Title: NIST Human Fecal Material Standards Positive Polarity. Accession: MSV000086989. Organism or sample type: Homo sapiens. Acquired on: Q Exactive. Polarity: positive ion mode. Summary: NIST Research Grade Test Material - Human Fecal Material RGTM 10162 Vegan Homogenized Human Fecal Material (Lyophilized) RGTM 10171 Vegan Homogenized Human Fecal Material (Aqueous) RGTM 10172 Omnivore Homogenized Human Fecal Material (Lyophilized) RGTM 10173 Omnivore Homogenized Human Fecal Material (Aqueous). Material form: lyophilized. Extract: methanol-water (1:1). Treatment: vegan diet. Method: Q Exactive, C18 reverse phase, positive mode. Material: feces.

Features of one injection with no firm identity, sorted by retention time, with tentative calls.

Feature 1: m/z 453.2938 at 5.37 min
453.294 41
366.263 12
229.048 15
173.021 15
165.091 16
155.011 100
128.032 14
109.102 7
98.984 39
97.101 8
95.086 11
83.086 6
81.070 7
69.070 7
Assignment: Ion C22H42N2NaO6+, likely [M+Na]+ of C22H42N2O6; structure open. This scan alone may not settle the call. Estimated probability 0.90.
Candidates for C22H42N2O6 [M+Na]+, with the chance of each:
- N-3-hydroxy-13-methyl-hexadecanoyl glycyl-serine, CC(C)CCCCCCCCCCCC(O)CC(=O)NCC(=O)NC(CO)C(=O)O, p=4%
- CCCCCCCCCCCCCCCC(=O)NC(CO)C(=O)NC(CO)C(=O)O (in silico), p=3%
- CCCC(C)CCCCCCCCCC(O)CC(=O)NCC(=O)NC(CO)C(=O)O, p=3%
- none of these, p=90%
Assigned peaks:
- m/z 453.294 precursor
- m/z 366.263 C19H37NNaO4+ (loss of C3H5NO2)
- m/z 165.091 C10H13O2+
- m/z 128.032 C3H7NNaO3+
- m/z 109.102 C8H13+
- m/z 97.101 C7H13+
- m/z 95.086 C7H11+
- m/z 83.086 C6H11+
- m/z 81.070 C6H9+
- m/z 69.070 C5H9+

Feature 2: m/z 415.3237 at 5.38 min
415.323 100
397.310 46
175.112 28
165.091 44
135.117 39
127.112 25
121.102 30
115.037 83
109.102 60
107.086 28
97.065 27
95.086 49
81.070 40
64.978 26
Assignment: By mass alone: 135.117 C10H15+, 127.112 C8H15O+, 121.102 C9H13+, 109.102 C8H13+, 107.086 C8H11+, 97.065 C6H9O+, 95.086 C7H11+, 81.070 C6H9+.

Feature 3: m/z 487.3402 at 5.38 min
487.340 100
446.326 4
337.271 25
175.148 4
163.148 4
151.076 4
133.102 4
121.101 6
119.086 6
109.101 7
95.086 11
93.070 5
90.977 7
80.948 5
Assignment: Best ion formula, uncertain: C25H47N2O7+. This spectrum alone may not be enough to confirm it. Estimated probability 0.50.
Assigned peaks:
- m/z 487.340 precursor
- m/z 337.271 C16H37N2O5+
- m/z 175.148 C13H19+
- m/z 163.148 C12H19+
- m/z 151.076 C9H11O2+
- m/z 133.102 C10H13+
- m/z 121.101 C9H13+
- m/z 119.086 C9H11+
- m/z 109.101 C8H13+
- m/z 95.086 C7H11+
- m/z 93.070 C7H9+

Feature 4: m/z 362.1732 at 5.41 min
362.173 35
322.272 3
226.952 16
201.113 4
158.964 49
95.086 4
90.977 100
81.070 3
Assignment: Ion formula C21H25NNaO3+; adduct and structure open. This ion alone may not settle the call. Much of the strong signal is not assigned to this ion.

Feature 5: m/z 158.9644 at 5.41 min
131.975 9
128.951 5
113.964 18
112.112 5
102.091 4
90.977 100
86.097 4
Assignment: Reads as inorganic or metal-containing ion. Estimated probability 0.80.

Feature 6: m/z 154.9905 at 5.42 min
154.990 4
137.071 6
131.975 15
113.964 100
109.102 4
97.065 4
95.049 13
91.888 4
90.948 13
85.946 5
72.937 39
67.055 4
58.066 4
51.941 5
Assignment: Reads as inorganic or metal-containing ion. Estimated probability 0.80.

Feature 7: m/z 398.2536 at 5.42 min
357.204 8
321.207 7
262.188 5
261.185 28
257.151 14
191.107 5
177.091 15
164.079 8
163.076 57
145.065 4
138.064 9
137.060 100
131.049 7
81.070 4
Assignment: Tentatively Diacetoxy-6-gingerdiol, CCCCCC(CC(CCc1ccc(O)c(OC)c1)OC(C)=O)OC(C)=O or a related isomer (C21H32O6, [M+NH4]+). Class: Fatty Acyls. Estimated probability 0.63.
Candidates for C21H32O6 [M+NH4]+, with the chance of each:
- Diacetoxy-6-gingerdiol, CCCCCC(CC(CCc1ccc(O)c(OC)c1)OC(C)=O)OC(C)=O, p=63%
- none of these, p=37%
Assigned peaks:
- m/z 321.207 C19H29O4+ (loss of C2H7NO2)
- m/z 261.185 C17H25O2+
- m/z 191.107 C12H15O2+
- m/z 177.091 C11H13O2+
- m/z 163.076 C10H11O2+
- m/z 145.065 C10H9O+
- m/z 137.060 C8H9O2+
- m/z 131.049 C9H7O+

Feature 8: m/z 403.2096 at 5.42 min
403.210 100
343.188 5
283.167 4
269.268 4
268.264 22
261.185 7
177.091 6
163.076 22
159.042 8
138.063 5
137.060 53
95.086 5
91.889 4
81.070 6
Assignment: Tentatively Diacetoxy-6-gingerdiol, CCCCCC(CC(CCc1ccc(O)c(OC)c1)OC(C)=O)OC(C)=O or a related isomer (C21H32O6, [M+Na]+). Class: Fatty Acyls. Estimated probability 0.65.
Candidates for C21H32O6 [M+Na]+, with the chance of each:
- Diacetoxy-6-gingerdiol, CCCCCC(CC(CCc1ccc(O)c(OC)c1)OC(C)=O)OC(C)=O, p=65%
- none of these, p=35%
Assigned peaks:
- m/z 403.210 precursor
- m/z 343.188 C19H28NaO4+ (loss of C2H4O2)
- m/z 283.167 C17H24NaO2+
- m/z 261.185 C17H25O2+
- m/z 177.091 C11H13O2+
- m/z 163.076 C10H11O2+
- m/z 159.042 C8H8NaO2+
- m/z 137.060 C8H9O2+
- m/z 95.086 C7H11+
- m/z 81.070 C6H9+

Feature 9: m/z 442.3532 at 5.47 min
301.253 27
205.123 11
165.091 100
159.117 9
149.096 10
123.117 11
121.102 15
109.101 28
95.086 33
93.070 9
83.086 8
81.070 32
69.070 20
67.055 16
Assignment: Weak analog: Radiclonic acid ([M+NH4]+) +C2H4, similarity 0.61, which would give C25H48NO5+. Tentative formulas, best first: C25H48NO5+, score 0.88. If C25H48NO5+: fragment formulas: 205.123 C13H17O2+, 165.091 C10H13O2+, 159.117 C12H15+, 149.096 C10H13O+, 123.117 C9H15+, 121.102 C9H13+, 109.101 C8H13+, 95.086 C7H11+, 93.070 C7H9+, 83.086 C6H11+, 81.070 C6H9+, 69.070 C5H9+, 67.055 C5H7+.

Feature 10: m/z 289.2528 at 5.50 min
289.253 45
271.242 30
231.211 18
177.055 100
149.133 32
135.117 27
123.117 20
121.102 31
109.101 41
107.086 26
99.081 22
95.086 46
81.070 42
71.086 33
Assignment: Ion formula C20H33O+; adduct and structure open. Estimated probability 1.00.
Assigned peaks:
- m/z 289.253 precursor
- m/z 271.242 C20H31+ (loss of H2O)
- m/z 231.211 C17H27+ (loss of C3H6O)
- m/z 149.133 C11H17+
- m/z 135.117 C10H15+
- m/z 123.117 C9H15+
- m/z 121.102 C9H13+
- m/z 109.101 C8H13+
- m/z 107.086 C8H11+
- m/z 99.081 C6H11O+
- m/z 95.086 C7H11+
- m/z 81.070 C6H9+
- m/z 71.086 C5H11+

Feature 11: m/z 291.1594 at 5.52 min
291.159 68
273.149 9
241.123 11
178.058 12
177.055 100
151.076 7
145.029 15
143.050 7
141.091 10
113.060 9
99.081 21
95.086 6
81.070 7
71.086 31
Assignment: [M+H]+ of C17H22O4; best candidate, uncertain: 3-hydroxy-1-(4-hydroxy-3-methoxyphenyl)deca-1,3-dien-5-one, CCCCCC(=O)C=C(O)C=Cc1ccc(O)c(OC)c1. Estimated probability 0.54.
Candidates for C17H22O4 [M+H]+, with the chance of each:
- 3-hydroxy-1-(4-hydroxy-3-methoxyphenyl)deca-1,3-dien-5-one, CCCCCC(=O)C=C(O)C=Cc1ccc(O)c(OC)c1, p=54%
- CCCCCC(=O)C=C(O)C=Cc1ccc(O)c(CO)c1, p=4%
- none of these, p=42%
Assigned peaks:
- m/z 291.159 precursor
- m/z 273.149 C17H21O3+ (loss of H2O)
- m/z 241.123 C16H17O2+ (loss of CH6O2)
- m/z 177.055 C10H9O3+
- m/z 151.076 C9H11O2+
- m/z 145.029 C9H5O2+
- m/z 143.050 C10H7O+
- m/z 141.091 C8H13O2+
- m/z 113.060 C6H9O2+
- m/z 99.081 C6H11O+
- m/z 95.086 C7H11+
- m/z 81.070 C6H9+
- m/z 71.086 C5H11+

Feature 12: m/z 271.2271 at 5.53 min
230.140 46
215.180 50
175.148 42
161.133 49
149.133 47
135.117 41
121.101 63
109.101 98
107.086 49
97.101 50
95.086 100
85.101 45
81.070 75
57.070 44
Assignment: Ion C16H31O3+, likely [M+H]+ of C16H30O3; structure open. Estimated probability 0.84.
Assigned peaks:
- m/z 175.148 C13H19+ (loss of C3H12O3)
- m/z 149.133 C11H17+
- m/z 135.117 C10H15+
- m/z 121.101 C9H13+
- m/z 109.101 C8H13+
- m/z 107.086 C8H11+
- m/z 97.101 C7H13+
- m/z 95.086 C7H11+
- m/z 85.101 C6H13+
- m/z 81.070 C6H9+
- m/z 57.070 C4H9+

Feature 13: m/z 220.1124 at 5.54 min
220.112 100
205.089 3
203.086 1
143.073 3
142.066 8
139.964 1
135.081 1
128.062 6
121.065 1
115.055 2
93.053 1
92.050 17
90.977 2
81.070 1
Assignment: [M+H]+ of C16H13N; best candidate, uncertain: N-Phenyl-1-naphthylamine, c1ccc(Nc2cccc3ccccc23)cc1. Class: Naphthalenes. Estimated probability 0.54.
Candidates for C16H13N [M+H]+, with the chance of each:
- N-Phenyl-1-naphthylamine, c1ccc(Nc2cccc3ccccc23)cc1, p=54%
- N-phenyl-3H-naphthalen-2-imine, C1=c2ccccc2=CC(=Nc2ccccc2)C1, p=22%
- none of these, p=24%
Assigned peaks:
- m/z 220.112 precursor
- m/z 205.089 C15H11N+•
- m/z 203.086 C16H11+ (loss of NH3)
- m/z 143.073 C10H9N+•
- m/z 142.066 C10H8N+ (loss of C6H6)
- m/z 128.062 C10H8+•
- m/z 115.055 C9H7+
- m/z 92.050 C6H6N+
- m/z 81.070 C6H9+

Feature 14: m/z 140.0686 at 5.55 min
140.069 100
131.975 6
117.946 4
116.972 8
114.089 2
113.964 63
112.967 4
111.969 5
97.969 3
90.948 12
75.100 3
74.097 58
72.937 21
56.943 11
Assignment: Reads as inorganic or metal-containing ion. This scan alone may not settle the call. Estimated probability 0.78.

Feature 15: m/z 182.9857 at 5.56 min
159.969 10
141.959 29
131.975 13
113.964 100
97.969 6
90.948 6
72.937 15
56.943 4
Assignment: Reads as inorganic or metal-containing ion. Estimated probability 0.80.

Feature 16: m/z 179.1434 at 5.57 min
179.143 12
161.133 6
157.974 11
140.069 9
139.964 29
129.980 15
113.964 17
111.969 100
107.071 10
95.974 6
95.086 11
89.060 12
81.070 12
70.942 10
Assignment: Best ion formula, uncertain: C12H19O+. Much of the strong signal is not assigned to this ion.

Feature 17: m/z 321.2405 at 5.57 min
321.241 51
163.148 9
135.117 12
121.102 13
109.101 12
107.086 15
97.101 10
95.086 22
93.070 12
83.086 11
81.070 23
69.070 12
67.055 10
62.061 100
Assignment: Ion formula C18H34NaO3+; adduct and structure open. Estimated probability 0.91.
Candidates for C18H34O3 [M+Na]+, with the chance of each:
- FA 18:1+1O, CCCCCCCCC1OC1CCCCCCCC(=O)O, p=28%
- none of these, p=72%
Assigned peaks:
- m/z 321.241 precursor
- m/z 163.148 C12H19+
- m/z 135.117 C10H15+
- m/z 121.102 C9H13+
- m/z 109.101 C8H13+
- m/z 107.086 C8H11+
- m/z 97.101 C7H13+
- m/z 95.086 C7H11+
- m/z 93.070 C7H9+
- m/z 83.086 C6H11+
- m/z 81.070 C6H9+
- m/z 69.070 C5H9+
- m/z 67.055 C5H7+

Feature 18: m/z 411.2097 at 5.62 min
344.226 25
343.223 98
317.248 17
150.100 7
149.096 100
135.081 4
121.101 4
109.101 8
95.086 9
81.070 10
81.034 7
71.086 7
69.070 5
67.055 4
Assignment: By mass alone: 149.096 C10H13O+, 109.101 C8H13+, 95.086 C7H11+, 81.070 C6H9+, 81.034 C5H5O+, 71.086 C5H11+, 69.070 C5H9+.

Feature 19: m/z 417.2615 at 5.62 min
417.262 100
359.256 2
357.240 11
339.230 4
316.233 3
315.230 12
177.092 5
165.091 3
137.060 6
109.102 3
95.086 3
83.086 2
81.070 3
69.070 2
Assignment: Best ion formula, uncertain: C23H38NaO5+. Estimated probability 0.83.
Assigned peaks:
- m/z 417.262 precursor
- m/z 359.256 C21H36NaO3+ (loss of C2H2O2)
- m/z 357.240 C21H34NaO3+ (loss of C2H4O2)
- m/z 339.230 C21H32NaO2+ (loss of C2H6O3)
- m/z 315.230 C19H32NaO2+
- m/z 177.092 C11H13O2+
- m/z 165.091 C10H13O2+
- m/z 137.060 C8H9O2+
- m/z 109.102 C8H13+
- m/z 95.086 C7H11+
- m/z 83.086 C6H11+
- m/z 81.070 C6H9+
- m/z 69.070 C5H9+

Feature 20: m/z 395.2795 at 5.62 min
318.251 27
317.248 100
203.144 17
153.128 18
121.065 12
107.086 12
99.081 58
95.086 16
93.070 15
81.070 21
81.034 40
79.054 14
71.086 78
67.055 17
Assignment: Ion C23H39O5+, likely [M+H]+ of C23H38O5; structure open. This ion alone may not settle the call. Estimated probability 0.87.
Assigned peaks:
- m/z 317.248 C21H33O2+ (loss of C2H6O3)
- m/z 203.144 C14H19O+
- m/z 153.128 C10H17O+
- m/z 121.065 C8H9O+
- m/z 107.086 C8H11+
- m/z 99.081 C6H11O+
- m/z 95.086 C7H11+
- m/z 93.070 C7H9+
- m/z 81.070 C6H9+
- m/z 81.034 C5H5O+
- m/z 79.054 C6H7+
- m/z 71.086 C5H11+
- m/z 67.055 C5H7+

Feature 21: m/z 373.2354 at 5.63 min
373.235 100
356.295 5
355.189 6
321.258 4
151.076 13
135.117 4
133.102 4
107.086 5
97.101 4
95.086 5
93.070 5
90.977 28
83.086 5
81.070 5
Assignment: Ion formula C21H34NaO4+; adduct and structure open. This ion alone may not settle the call. Estimated probability 0.94.
Assigned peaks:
- m/z 373.235 precursor
- m/z 151.076 C9H11O2+
- m/z 135.117 C10H15+
- m/z 133.102 C10H13+
- m/z 107.086 C8H11+
- m/z 97.101 C7H13+
- m/z 95.086 C7H11+
- m/z 93.070 C7H9+
- m/z 83.086 C6H11+
- m/z 81.070 C6H9+

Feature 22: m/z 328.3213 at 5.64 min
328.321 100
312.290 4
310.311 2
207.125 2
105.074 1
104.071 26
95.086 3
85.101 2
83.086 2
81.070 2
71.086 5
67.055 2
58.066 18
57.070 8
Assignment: Likely carboxymethyl-hexadecyl-dimethylazanium, CCCCCCCCCCCCCCCC[N+](C)(C)CC(=O)[O-] or a close isomer (C20H41NO2, [M+H]+). Class: Carboxylic acids and derivatives. Estimated probability 0.78.
Candidates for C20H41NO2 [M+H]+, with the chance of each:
- carboxymethyl-hexadecyl-dimethylazanium, CCCCCCCCCCCCCCCC[N+](C)(C)CC(=O)[O-], p=78%
- none of these, p=22%
Assigned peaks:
- m/z 328.321 precursor
- m/z 312.290 C19H38NO2+ (loss of CH4)
- m/z 310.311 C20H40NO+ (loss of H2O)
- m/z 104.071 C4H10NO2+
- m/z 95.086 C7H11+
- m/z 85.101 C6H13+
- m/z 83.086 C6H11+
- m/z 81.070 C6H9+
- m/z 71.086 C5H11+
- m/z 67.055 C5H7+
- m/z 58.066 C3H8N+
- m/z 57.070 C4H9+

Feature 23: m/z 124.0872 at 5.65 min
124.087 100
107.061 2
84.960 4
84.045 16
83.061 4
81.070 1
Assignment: Best ion formula, uncertain: C6H10N3+.

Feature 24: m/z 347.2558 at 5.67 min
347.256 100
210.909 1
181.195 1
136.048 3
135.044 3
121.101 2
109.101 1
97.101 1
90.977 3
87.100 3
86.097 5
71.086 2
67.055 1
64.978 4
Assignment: By mass alone: 121.101 C9H13+, 109.101 C8H13+, 97.101 C7H13+, 86.097 C5H12N+, 71.086 C5H11+, 67.055 C5H7+.

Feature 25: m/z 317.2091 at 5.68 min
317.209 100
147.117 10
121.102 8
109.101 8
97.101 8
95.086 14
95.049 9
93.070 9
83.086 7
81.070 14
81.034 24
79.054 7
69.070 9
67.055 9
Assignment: Ion C18H30NaO3+, likely [M+Na]+ of C18H30O3; structure open. Estimated probability 0.84.
Assigned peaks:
- m/z 317.209 precursor
- m/z 147.117 C11H15+
- m/z 121.102 C9H13+
- m/z 109.101 C8H13+
- m/z 97.101 C7H13+
- m/z 95.086 C7H11+
- m/z 95.049 C6H7O+
- m/z 93.070 C7H9+
- m/z 83.086 C6H11+
- m/z 81.070 C6H9+
- m/z 81.034 C5H5O+
- m/z 79.054 C6H7+
- m/z 69.070 C5H9+
- m/z 67.055 C5H7+

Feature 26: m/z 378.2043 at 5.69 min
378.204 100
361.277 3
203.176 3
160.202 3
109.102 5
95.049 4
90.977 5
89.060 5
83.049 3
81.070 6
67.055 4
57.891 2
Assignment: Tentatively CC(C)CNC(=O)C=CC=CC=CCCCCc1ccc2c(c1)OCO2 or a related isomer (C22H29NO3, [M+Na]+). This ion alone may not settle the call. Estimated probability 0.51.
Assigned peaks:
- m/z 378.204 precursor
- m/z 109.102 C8H13+
- m/z 95.049 C6H7O+
- m/z 83.049 C5H7O+
- m/z 81.070 C6H9+
- m/z 67.055 C5H7+

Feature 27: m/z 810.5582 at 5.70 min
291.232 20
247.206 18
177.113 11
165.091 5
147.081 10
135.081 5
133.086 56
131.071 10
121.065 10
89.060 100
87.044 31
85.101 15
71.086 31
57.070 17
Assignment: Tentatively CCCCCCCCCc1ccc(OCCOCCOCCOCCOCCOCCOCCOCCOCCOCCOCCOCCOCCO)cc1 or a related isomer (C41H76O14, [M+NH4]+). Estimated probability 0.52.
Candidates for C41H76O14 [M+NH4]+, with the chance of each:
- CCCCCCCCCc1ccc(OCCOCCOCCOCCOCCOCCOCCOCCOCCOCCOCCOCCOCCO)cc1, p=23%
- CCCCCCC(C)(C)c1ccc(OCCOCCOCCOCCOCCOCCOCCOCCOCCOCCOCCOCCOCCO)cc1, p=5%
- CCC(C)CCC(CC)c1ccc(OCCOCCOCCOCCOCCOCCOCCOCCOCCOCCOCCOCCOCCO)cc1, p=5%
- CCCCCC(C)(CC)c1ccc(OCCOCCOCCOCCOCCOCCOCCOCCOCCOCCOCCOCCOCCO)cc1, p=3%
- none of these, p=64%
Assigned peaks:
- m/z 291.232 C19H31O2+
- m/z 247.206 C17H27O+
- m/z 177.113 C8H17O4+
- m/z 165.091 C10H13O2+
- m/z 147.081 C10H11O+
- m/z 135.081 C9H11O+
- m/z 133.086 C6H13O3+
- m/z 131.071 C6H11O3+
- m/z 121.065 C8H9O+
- m/z 89.060 C4H9O2+
- m/z 87.044 C4H7O2+
- m/z 85.101 C6H13+
- m/z 71.086 C5H11+
- m/z 57.070 C4H9+

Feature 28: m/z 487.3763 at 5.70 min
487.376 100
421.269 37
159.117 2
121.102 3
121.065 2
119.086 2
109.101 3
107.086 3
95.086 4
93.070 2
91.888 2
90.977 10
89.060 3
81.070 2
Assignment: By mass alone: 159.117 C12H15+, 121.102 C9H13+, 109.101 C8H13+, 107.086 C8H11+, 95.086 C7H11+, 89.060 C4H9O2+, 81.070 C6H9+.

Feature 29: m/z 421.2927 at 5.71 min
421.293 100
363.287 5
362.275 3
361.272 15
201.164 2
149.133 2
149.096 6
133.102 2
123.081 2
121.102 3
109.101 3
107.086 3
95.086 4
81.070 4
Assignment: Best ion formula, uncertain: C23H42NaO5+. This scan alone may not settle the call. Estimated probability 0.78.
Candidates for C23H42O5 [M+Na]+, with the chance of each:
- 2-methoxyethyl (Z,12R)-12-acetyloxyoctadec-9-enoate, CCCCCCC(CC=CCCCCCCCC(=O)OCCOC)OC(C)=O, p=24%
- diethyl 2,2,14,14-tetramethyl-8-oxopentadecanedioate, CCOC(=O)C(C)(C)CCCCCC(=O)CCCCCC(C)(C)C(=O)OCC, p=3%
- none of these, p=73%
Assigned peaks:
- m/z 421.293 precursor
- m/z 363.287 C21H40NaO3+ (loss of C2H2O2)
- m/z 361.272 C21H38NaO3+ (loss of C2H4O2)
- m/z 201.164 C15H21+
- m/z 149.133 C11H17+
- m/z 149.096 C10H13O+
- m/z 133.102 C10H13+
- m/z 123.081 C8H11O+
- m/z 121.102 C9H13+
- m/z 109.101 C8H13+
- m/z 107.086 C8H11+
- m/z 95.086 C7H11+
- m/z 81.070 C6H9+
